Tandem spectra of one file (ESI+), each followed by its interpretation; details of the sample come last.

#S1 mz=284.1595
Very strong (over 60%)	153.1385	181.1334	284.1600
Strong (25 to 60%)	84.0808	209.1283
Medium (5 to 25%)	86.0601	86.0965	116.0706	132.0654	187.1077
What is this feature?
Best ion formula, uncertain: C13H22N3O4+. Retention time: 0.6 min.
Peak assignments: 284.1600 = C13H22N3O4+ precursor; 209.1283 = C11H17N2O2+; 187.1077 = C8H15N2O3+; 181.1334 = C10H17N2O+; 153.1385 = C9H17N2+; 132.0654 = C5H10NO3+; 116.0706 = C5H10NO2+; 86.0965 = C5H12N+; 86.0601 = C4H8NO+; 84.0808 = C5H10N+

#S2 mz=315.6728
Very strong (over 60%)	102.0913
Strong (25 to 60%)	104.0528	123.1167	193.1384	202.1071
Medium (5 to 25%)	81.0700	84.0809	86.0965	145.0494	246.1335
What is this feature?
Fragments with one fitting formula: 102.0913 C5H12NO+, 86.0965 C5H12N+, 84.0809 C5H10N+, 81.0700 C6H9+. Retention time: 1.8 min.

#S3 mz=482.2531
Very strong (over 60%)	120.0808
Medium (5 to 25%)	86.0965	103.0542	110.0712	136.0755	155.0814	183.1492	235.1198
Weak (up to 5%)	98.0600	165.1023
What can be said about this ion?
Fragments with one fitting formula: 120.0808 C8H10N+, 110.0712 C5H8N3+, 103.0542 C8H7+, 86.0965 C5H12N+. Retention time: 2.2 min.

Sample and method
Organism: Homo sapiens
Instrument: Q Exactive
Preparation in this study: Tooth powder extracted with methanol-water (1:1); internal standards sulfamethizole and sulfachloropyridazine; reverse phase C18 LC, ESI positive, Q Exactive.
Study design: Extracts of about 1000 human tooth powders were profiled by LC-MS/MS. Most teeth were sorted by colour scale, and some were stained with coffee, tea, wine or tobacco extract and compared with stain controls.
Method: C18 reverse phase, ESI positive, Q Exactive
Extract: methanol-water (1:1)
Material: tooth powder
Clinical group: no disease reported
Title: phase2 1000 teeth
Keywords: Teeth, Stains
Repository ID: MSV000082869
